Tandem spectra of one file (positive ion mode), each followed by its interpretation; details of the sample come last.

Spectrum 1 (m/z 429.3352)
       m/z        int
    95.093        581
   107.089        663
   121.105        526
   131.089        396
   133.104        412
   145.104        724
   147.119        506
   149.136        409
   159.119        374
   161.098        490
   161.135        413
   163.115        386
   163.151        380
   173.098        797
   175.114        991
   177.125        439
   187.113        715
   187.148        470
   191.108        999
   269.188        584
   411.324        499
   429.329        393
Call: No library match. Formula: undetermined. Small ions: 161.135 C12H17+, 159.119 C12H15+, 147.119 C11H15+. Retention time: 487 s.

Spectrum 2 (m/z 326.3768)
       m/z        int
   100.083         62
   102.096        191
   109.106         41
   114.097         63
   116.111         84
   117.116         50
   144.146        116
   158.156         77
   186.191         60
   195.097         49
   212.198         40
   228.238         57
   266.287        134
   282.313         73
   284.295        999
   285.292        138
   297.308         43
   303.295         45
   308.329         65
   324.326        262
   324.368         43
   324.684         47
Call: Ion formula C22H48N+; adduct and structure open. Retention time: 511 s.

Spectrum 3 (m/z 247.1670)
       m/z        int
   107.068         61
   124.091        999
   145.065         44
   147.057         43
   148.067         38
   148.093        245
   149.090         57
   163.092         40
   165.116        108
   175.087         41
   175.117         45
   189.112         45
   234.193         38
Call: Tentative composition C12H19N6+. This scan alone may not settle the call. Much of the strong signal is not assigned to this ion. Retention time: 516 s.

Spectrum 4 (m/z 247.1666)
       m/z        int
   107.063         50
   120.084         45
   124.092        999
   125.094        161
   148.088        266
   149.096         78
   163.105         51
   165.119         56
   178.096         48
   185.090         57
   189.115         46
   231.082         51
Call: Tentative composition C12H19N6+. This scan alone may not settle the call. Much of the strong signal is not assigned to this ion. Retention time: 481 s.

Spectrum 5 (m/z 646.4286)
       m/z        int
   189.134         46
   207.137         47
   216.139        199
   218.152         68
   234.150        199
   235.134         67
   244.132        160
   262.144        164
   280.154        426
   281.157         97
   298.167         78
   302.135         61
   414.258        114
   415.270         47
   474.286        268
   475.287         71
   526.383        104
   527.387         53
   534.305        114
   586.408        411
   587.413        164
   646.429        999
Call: Ion C35H61NNaO8+, likely [M+Na]+ of C35H61NO8; structure open. Confidence 0.73. Retention time: 499 s.
Peaks:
  207.137: C11H20NaO2+
  216.139: C14H18NO+
  218.152: C12H21NNaO+
  234.150: C14H20NO2+
  244.132: C13H19NNaO2+
  474.286: C25H41NNaO6+
  527.387: C29H53NO7+•
  534.305: C27H45NNaO8+
  586.408: C33H57NNaO6+ (C2H4O2 lost)

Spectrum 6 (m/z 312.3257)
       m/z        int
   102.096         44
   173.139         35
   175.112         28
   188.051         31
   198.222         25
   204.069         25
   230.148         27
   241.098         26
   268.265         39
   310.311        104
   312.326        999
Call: Tentative composition C20H42NO+. Retention time: 499 s.

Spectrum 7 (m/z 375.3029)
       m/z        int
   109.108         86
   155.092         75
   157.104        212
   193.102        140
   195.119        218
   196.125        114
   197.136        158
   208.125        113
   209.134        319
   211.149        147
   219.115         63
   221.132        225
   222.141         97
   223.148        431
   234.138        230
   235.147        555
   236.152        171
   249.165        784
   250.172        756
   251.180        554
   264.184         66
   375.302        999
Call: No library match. Candidate ion formulas, none certain: C20H43N2O2S+, score 0.10. Retention time: 476 s.

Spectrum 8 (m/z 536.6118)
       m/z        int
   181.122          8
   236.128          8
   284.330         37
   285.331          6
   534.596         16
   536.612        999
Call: Ion formula C37H78N+; adduct and structure open. This scan alone may not settle the call. Retention time: 495 s.

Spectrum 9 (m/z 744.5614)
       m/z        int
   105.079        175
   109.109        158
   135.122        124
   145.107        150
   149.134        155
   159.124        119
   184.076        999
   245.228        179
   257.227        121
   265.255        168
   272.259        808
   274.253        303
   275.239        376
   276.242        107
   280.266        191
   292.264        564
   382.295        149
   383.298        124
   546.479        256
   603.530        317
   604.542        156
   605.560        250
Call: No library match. Candidate ion formulas, none certain: C41H78NO10+, score 0.55. The first would be C41H77NO10 as [M+H]+. If C41H78NO10+: fragments: 546.479 C31H64NO6+, 383.298 C26H39O2+, 382.295 C22H40NO4+, 292.264 C19H34NO+, 280.266 C18H34NO+, 275.239 C19H31O+, 274.253 C19H32N+, 272.259 C16H34NO2+, 265.255 C18H33O+, 257.227 C19H29+, 245.228 C18H29+, 184.076 C12H10NO+, 149.134 C11H17+. Retention time: 472 s.

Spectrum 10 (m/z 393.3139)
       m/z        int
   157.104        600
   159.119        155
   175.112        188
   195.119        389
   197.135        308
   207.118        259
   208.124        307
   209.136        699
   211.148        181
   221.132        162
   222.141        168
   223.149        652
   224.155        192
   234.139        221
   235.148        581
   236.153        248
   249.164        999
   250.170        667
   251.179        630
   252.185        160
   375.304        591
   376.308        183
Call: Tentative composition C28H41O+. Confidence 0.86. Retention time: 477 s.
Peaks:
  175.112: C12H15O+
  195.119: C15H15+
  207.118: C16H15+
  211.148: C16H19+
  221.132: C17H17+
  222.141: C17H18+•
  223.149: C17H19+
  224.155: C17H20+•
  235.148: C18H19+
  249.164: C19H21+
  251.179: C19H23+
  375.304: C28H39+ (H2O lost)

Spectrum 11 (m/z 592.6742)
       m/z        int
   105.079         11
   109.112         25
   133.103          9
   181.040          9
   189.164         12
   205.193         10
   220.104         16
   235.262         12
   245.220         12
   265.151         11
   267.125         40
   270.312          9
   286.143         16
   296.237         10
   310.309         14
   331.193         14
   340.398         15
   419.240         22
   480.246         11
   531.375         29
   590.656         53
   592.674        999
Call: Ion formula C41H86N+; adduct and structure open. This scan alone may not settle the call. Retention time: 489 s.

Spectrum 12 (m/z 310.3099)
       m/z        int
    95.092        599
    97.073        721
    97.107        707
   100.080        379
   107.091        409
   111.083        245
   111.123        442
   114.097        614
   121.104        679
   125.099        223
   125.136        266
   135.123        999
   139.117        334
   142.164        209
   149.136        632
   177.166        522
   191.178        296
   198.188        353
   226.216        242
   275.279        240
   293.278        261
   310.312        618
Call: Tentative composition C20H40NO+. Much of the strong signal is not assigned to this ion. Retention time: 473 s.

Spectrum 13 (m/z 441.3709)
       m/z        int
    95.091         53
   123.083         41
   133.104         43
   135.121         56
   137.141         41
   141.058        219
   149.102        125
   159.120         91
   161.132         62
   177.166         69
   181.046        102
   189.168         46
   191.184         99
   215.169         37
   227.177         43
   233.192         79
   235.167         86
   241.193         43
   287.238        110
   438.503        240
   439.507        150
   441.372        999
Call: Tentative composition C30H49O2+. Retention time: 489 s.

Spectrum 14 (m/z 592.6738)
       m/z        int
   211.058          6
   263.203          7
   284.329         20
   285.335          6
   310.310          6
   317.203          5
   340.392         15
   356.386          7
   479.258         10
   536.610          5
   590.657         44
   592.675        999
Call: Ion formula C41H86N+; adduct and structure open. This scan alone may not settle the call. Retention time: 515 s.

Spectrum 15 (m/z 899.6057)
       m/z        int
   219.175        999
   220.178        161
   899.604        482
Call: Tentative composition C56H83O9+. Confidence 0.67. Retention time: 522 s.
Structure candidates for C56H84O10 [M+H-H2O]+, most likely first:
  CC(C)(C)c1cc(CCC(=O)OCC(CO)(COC(=O)CCc2cc(C(C)(C)C)c(O)c(C(C)(C)C)c2)COC(=O)CCc2cc(C(C)(C)C)c(O)c(C(C)(C)C)c2)cc(C(C)(C)C)c1O, p=0.32
  something else, p=0.68
Peaks:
  219.175: C15H23O+
  899.604: C56H83O9+ (precursor)

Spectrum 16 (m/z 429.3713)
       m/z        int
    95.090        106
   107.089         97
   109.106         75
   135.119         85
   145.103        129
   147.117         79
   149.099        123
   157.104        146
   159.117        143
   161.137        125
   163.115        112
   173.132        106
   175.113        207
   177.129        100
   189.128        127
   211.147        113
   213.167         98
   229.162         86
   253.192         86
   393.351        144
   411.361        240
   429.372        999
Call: Ion formula C29H49O2+; adduct and structure open. This scan alone may not settle the call. Retention time: 517 s.

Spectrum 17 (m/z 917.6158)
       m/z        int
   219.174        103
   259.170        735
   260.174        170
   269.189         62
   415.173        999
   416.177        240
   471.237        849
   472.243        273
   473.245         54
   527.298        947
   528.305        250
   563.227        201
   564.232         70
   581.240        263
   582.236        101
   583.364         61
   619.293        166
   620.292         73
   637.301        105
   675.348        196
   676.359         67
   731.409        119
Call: Likely CC(C)(C)c1cc(CCC(=O)OCC(CO)(COC(=O)CCc2cc(C(C)(C)C)c(O)c(C(C)(C)C)c2)COC(=O)CCc2cc(C(C)(C)C)c(O)c(C(C)(C)C)c2)cc(C(C)(C)C)c1O (C56H84O10, [M+H]+). Confidence 0.73. Retention time: 524 s.
Structure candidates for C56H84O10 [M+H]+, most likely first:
  CC(C)(C)c1cc(CCC(=O)OCC(CO)(COC(=O)CCc2cc(C(C)(C)C)c(O)c(C(C)(C)C)c2)COC(=O)CCc2cc(C(C)(C)C)c(O)c(C(C)(C)C)c2)cc(C(C)(C)C)c1O, p=0.73
  something else, p=0.27
Peaks:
  219.174: C15H23O+
  259.170: C17H23O2+
  415.173: C30H23O2+
  563.227: C32H35O9+
  581.240: C32H37O10+
  583.364: C35H51O7+
  619.293: C36H43O9+
  637.301: C36H45O10+

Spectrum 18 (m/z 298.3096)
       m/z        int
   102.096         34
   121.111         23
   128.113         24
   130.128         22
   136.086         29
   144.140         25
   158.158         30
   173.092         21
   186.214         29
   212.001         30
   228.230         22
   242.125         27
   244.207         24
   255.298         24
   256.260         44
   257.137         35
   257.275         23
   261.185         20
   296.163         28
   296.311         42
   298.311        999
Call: Ion C19H40NO+, likely [M+H]+ of C19H39NO; structure open. Retention time: 480 s.

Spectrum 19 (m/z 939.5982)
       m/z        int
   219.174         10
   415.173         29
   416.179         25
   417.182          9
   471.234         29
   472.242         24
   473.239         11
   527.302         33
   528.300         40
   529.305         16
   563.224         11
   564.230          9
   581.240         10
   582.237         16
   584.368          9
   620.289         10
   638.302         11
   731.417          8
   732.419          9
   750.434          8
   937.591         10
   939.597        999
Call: [M+Na]+ of C56H84O10; best candidate, uncertain: CC(C)(C)c1cc(CCC(=O)OCC(CO)(COC(=O)CCc2cc(C(C)(C)C)c(O)c(C(C)(C)C)c2)COC(=O)CCc2cc(C(C)(C)C)c(O)c(C(C)(C)C)c2)cc(C(C)(C)C)c1O. Another ion of the same compound would help confirm this. Confidence 0.61. Retention time: 522 s.
Peaks:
  563.224: C30H36NaO9+

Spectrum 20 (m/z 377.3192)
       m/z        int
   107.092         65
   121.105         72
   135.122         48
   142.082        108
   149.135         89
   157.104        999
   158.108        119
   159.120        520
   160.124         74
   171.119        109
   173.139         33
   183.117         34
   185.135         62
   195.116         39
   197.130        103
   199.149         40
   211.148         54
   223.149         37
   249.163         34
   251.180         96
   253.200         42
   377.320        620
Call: Tentative composition C28H41+. Another ion of the same compound would help confirm this. Much of the strong signal is not assigned to this ion. Retention time: 487 s.

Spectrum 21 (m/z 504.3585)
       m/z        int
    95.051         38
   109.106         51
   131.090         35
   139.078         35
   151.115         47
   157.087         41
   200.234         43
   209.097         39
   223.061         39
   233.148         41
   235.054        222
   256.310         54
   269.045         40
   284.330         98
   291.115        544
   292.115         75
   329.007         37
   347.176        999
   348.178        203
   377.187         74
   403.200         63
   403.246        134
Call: Tentative composition C30H51NO3P+. This scan alone may not settle the call. Retention time: 510 s.

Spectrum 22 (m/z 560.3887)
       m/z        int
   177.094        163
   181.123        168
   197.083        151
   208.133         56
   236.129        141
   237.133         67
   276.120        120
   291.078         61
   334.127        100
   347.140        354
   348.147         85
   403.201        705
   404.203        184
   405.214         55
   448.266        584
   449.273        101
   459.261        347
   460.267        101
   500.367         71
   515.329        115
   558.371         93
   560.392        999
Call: Tentative composition C31H55NNaO6+. This scan alone may not settle the call. Retention time: 495 s.

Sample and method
Instrument: impact
Run type: blank
Project: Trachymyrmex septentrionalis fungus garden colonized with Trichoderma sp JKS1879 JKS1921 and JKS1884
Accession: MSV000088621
